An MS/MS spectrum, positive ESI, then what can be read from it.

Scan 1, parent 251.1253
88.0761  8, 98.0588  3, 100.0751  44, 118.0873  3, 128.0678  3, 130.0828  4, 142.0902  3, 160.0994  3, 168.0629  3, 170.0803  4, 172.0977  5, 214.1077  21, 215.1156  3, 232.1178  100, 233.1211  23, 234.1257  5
By mass alone: 172.0977 C8H14NO3+, 88.0761 C4H10NO+. Elutes at 0.2 min.

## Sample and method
Source given for the study: food metagenome
MS platform: maXis
Extract: ethanol
Material: food and beverage
Method: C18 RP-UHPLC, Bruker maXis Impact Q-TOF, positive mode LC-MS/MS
Data set: Global Foodomics dataset 3500
MassIVE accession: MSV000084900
